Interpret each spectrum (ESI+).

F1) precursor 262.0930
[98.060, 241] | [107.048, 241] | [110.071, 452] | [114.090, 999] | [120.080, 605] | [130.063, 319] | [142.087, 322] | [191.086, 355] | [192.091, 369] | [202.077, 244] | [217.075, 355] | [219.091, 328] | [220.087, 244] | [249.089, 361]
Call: Ion formula probably C16H12N3O+. This scan alone may not settle the call. RT = 270 s

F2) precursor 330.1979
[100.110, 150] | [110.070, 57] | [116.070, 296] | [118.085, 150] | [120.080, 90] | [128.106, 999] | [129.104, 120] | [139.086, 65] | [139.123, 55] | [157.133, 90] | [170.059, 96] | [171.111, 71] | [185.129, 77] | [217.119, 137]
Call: Ion formula probably C15H28N3O5+. Confidence 0.56. RT = 259 s

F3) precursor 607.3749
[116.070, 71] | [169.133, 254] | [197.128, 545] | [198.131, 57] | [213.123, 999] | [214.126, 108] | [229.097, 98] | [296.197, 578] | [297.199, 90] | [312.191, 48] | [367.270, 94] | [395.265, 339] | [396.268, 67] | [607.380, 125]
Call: Tentatively CC(C)C(NC(=O)C1CCCN1)C(=O)NC(C(=O)NC(C(=O)N1CCCC1C(=O)N1CCCC1C(=O)O)C(C)C)C(C)C or a related isomer (C30H50N6O7, [M+H]+). Class: Polypeptides. Confidence 0.65. RT = 284 s.
Structure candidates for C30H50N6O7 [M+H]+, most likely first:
CC(C)C(NC(=O)C1CCCN1)C(=O)NC(C(=O)NC(C(=O)N1CCCC1C(=O)N1CCCC1C(=O)O)C(C)C)C(C)C, p=0.65
CC(C)C(N)C(=O)N1CCCC1C(=O)NC(C(=O)NC(C(=O)N1CCCC1C(=O)N1CCCC1C(=O)O)C(C)C)C(C)C (in silico), p=0.04
other, p=0.31

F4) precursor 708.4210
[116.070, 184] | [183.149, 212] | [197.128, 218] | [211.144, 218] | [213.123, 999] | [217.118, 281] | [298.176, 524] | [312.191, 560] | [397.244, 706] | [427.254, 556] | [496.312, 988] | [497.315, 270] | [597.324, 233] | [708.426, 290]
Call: Likely CC(C)C(NC(=O)C(NC(=O)C1CCCN1C(=O)C(N)C(C)O)C(C)C)C(=O)NC(C(=O)N1CCCC1C(=O)N1CCCC1C(=O)O)C(C)C or a close isomer (C34H57N7O9, [M+H]+). Class: Polypeptides. Confidence 0.71. RT = 289 s.
Structure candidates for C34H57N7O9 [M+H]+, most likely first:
CC(C)C(NC(=O)C(NC(=O)C1CCCN1C(=O)C(N)C(C)O)C(C)C)C(=O)NC(C(=O)N1CCCC1C(=O)N1CCCC1C(=O)O)C(C)C, p=0.71
other, p=0.29

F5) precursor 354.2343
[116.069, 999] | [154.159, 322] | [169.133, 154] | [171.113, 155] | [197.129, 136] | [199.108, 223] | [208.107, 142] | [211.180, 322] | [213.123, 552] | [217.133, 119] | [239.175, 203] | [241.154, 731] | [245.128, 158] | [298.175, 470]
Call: Fragments with one fitting formula: 154.159 C10H20N+, 116.069 C5H10NO2+. RT = 292 s

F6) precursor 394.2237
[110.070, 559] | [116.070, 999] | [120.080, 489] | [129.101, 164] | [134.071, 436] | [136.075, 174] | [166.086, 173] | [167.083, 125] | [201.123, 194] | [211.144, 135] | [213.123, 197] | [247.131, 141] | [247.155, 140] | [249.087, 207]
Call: Fragments with one fitting formula: 116.070 C5H10NO2+. RT = 269 s

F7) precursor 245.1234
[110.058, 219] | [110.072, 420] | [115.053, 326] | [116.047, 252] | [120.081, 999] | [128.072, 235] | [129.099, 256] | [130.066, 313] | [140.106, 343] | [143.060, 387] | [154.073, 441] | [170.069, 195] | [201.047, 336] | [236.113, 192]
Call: Not annotated. RT = 256 s

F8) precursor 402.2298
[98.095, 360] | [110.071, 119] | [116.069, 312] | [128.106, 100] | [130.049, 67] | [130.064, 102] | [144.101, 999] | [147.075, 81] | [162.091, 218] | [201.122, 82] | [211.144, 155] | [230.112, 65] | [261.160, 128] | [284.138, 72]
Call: C17H32N5O6+; most likely C17H31N5O6 as [M+H]+. No structure assigned. This scan alone may not settle the call. Confidence 0.81. RT = 255 s

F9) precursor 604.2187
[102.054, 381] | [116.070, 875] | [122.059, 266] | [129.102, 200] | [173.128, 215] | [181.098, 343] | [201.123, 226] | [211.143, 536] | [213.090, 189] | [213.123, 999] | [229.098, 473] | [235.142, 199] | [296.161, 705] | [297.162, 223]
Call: Fragments with one fitting formula: 116.070 C5H10NO2+, 102.054 C4H8NO2+. RT = 260 s

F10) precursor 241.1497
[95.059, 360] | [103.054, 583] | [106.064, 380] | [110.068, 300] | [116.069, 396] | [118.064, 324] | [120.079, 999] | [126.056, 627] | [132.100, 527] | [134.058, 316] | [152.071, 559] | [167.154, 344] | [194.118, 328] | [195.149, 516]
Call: Fragments with one fitting formula: 167.154 C10H19N2+, 116.069 C5H10NO2+. RT = 249 s

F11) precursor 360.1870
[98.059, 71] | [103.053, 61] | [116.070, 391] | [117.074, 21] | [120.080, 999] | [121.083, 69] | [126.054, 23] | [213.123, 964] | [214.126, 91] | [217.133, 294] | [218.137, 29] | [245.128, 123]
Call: Likely Phe-Pro-Pro, NC(Cc1ccccc1)C(=O)N1CCCC1C(=O)N1CCCC1C(=O)O or a close isomer (C19H25N3O4, [M+H]+). Class: Polypeptides. Confidence 0.76. RT = 263 s.
Structure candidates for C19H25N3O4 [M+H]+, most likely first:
Phe-Pro-Pro, NC(Cc1ccccc1)C(=O)N1CCCC1C(=O)N1CCCC1C(=O)O, p=0.76
other, p=0.24

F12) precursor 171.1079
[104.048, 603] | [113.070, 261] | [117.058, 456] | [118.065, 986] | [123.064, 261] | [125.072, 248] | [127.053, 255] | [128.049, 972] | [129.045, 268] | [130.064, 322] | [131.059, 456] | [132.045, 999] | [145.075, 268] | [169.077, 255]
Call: No confident match or formula. RT = 285 s

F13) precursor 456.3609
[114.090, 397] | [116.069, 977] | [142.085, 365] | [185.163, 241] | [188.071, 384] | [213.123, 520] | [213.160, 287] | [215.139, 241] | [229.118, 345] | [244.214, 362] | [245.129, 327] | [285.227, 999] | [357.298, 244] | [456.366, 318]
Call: Fragments with one fitting formula: 116.069 C5H10NO2+. RT = 280 s

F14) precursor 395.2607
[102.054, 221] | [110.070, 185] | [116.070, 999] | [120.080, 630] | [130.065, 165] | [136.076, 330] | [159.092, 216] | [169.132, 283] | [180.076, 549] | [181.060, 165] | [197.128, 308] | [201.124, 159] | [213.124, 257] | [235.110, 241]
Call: Fragments with one fitting formula: 116.070 C5H10NO2+, 102.054 C4H8NO2+. RT = 281 s

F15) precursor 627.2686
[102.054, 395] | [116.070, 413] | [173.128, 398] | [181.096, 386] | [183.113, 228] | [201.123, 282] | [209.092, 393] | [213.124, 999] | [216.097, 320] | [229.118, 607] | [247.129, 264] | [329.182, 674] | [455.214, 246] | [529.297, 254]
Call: Mass differences fit H3PO4 to 529.297. Fragments with one fitting formula: 116.070 C5H10NO2+, 102.054 C4H8NO2+. RT = 250 s

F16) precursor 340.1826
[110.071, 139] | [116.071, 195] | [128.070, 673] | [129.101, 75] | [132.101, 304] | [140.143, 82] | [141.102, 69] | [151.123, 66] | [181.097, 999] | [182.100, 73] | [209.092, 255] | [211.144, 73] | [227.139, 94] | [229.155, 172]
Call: Fragments with one fitting formula: 151.123 C9H15N2+, 140.143 C9H18N+, 116.071 C5H10NO2+. Formula candidates: C16H26N3O5+ (score 0.09, explains 100%). RT = 264 s

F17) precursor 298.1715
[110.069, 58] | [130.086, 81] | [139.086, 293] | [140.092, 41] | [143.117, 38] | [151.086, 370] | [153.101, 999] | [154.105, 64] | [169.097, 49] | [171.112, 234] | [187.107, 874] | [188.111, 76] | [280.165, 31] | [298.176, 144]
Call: Formula candidates: C14H24N3O4+ (score 0.19, explains 86%). RT = 282 s

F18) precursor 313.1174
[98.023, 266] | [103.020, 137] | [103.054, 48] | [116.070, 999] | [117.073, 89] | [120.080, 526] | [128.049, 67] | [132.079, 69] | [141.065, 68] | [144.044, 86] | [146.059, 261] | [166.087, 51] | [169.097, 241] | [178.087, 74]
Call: C14H21N2O4S+; most likely C14H20N2O4S as [M+H]+. No structure assigned. This scan alone may not settle the call. Confidence 0.72. RT = 253 s

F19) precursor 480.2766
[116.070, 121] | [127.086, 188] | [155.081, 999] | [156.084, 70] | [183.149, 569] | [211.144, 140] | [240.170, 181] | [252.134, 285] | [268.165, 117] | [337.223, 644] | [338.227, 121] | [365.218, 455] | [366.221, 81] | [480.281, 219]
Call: Tentatively CCC(C)C(NC(=O)C1CCCN1C(=O)CNC(=O)C1CCCN1)C(=O)N1CCCC1C(=O)O or a related isomer (C23H37N5O6, [M+H]+). Class: Polypeptides. Confidence 0.56. RT = 267 s.
Structure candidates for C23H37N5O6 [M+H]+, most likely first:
CCC(C)C(NC(=O)C1CCCN1C(=O)CNC(=O)C1CCCN1)C(=O)N1CCCC1C(=O)O, p=0.56
CC(C)CC(NC(=O)C1CCCN1C(=O)CNC(=O)C1CCCN1)C(=O)N1CCCC1C(=O)O (in silico), p=0.03
other, p=0.41

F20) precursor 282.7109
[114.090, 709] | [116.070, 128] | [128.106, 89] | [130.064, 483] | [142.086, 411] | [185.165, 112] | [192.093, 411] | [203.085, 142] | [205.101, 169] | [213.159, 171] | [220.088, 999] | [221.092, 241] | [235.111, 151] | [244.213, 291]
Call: Not annotated. RT = 286 s

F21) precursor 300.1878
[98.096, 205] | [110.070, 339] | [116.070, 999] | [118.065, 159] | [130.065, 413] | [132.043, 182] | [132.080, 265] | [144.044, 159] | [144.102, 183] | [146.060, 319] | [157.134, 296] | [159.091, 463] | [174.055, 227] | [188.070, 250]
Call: Fragments with one fitting formula: 116.070 C5H10NO2+, 98.096 C6H12N+. RT = 255 s

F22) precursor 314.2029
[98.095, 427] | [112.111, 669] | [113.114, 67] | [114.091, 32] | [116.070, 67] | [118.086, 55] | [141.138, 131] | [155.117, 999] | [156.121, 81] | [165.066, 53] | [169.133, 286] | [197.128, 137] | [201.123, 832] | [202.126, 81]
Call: C15H28N3O4+; most likely C15H27N3O4 as [M+H]+. No structure assigned. Confidence 0.71. RT = 265 s

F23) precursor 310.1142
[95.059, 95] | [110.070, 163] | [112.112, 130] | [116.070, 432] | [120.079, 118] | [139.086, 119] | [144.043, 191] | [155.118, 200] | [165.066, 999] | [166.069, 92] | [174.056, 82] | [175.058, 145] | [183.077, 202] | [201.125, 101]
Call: Fragments with one fitting formula: 116.070 C5H10NO2+, 112.112 C7H14N+. RT = 270 s

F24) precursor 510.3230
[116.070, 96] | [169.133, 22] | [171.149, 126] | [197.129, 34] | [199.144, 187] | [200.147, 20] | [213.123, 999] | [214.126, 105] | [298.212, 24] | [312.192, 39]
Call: Likely CC(C)C(N)C(=O)NC(C(=O)NC(C(=O)N1CCCC1C(=O)N1CCCC1C(=O)O)C(C)C)C(C)C or a close isomer (C25H43N5O6, [M+H]+). Class: Polypeptides. Confidence 0.78. RT = 252 s.
Structure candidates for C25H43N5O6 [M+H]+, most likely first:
CC(C)C(N)C(=O)NC(C(=O)NC(C(=O)N1CCCC1C(=O)N1CCCC1C(=O)O)C(C)C)C(C)C, p=0.78
other, p=0.22

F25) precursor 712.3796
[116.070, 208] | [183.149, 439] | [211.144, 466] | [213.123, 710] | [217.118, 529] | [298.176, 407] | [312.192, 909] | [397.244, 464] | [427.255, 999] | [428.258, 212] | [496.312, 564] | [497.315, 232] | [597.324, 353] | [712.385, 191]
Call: C32H54N7O11+; most likely C32H53N7O11 as [M+H]+. No structure assigned. Confidence 0.81. RT = 288 s

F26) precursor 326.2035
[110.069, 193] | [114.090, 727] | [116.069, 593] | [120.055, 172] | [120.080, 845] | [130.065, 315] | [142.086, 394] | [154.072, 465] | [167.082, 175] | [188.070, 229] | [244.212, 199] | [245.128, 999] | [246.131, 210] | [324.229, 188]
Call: Fragments with one fitting formula: 116.069 C5H10NO2+. Formula candidates: C16H28N3O4+ (score 0.14, explains 87%). RT = 276 s

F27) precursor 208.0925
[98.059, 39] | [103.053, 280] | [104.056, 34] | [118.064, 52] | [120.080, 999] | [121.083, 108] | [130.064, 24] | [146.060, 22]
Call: [M+H]+ of C11H13NO3, probably N-acetylphenylalanine, CC(=O)NC(Cc1ccccc1)C(=O)O. Class: Carboxylic acids and derivatives. Confidence 0.89. RT = 275 s.
Structure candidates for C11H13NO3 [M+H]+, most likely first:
N-acetylphenylalanine, CC(=O)NC(Cc1ccccc1)C(=O)O, p=0.89
other, p=0.11

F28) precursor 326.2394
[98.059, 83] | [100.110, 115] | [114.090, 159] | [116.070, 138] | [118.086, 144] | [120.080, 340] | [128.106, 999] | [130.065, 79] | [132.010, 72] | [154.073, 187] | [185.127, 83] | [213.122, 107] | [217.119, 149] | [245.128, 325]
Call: Fragments with one fitting formula: 118.086 C5H12NO2+, 116.070 C5H10NO2+, 100.110 C6H14N+. RT = 281 s

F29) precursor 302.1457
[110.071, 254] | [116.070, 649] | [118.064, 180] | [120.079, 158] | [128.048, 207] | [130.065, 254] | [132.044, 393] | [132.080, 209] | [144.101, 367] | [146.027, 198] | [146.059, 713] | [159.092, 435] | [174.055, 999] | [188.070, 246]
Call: Tentatively trp-pro, NC(Cc1c[nH]c2ccccc12)C(=O)N1CCCC1C(=O)O or a related isomer (C16H19N3O3, [M+H]+). This scan alone may not settle the call. Confidence 0.50. RT = 258 s.
Structure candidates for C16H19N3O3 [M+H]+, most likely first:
trp-pro, NC(Cc1c[nH]c2ccccc12)C(=O)N1CCCC1C(=O)O, p=0.45
other, p=0.55

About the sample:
Sample origin: Photorhabdus or Xenorhabdus
Mass spectrometer: impact
Preparation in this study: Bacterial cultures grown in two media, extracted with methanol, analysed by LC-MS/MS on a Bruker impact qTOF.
Method: Bruker impact qTOF LC-MS/MS
Material: bacterial culture extract
Extract: methanol
Study: PhotoXeno Thai screen
Tags: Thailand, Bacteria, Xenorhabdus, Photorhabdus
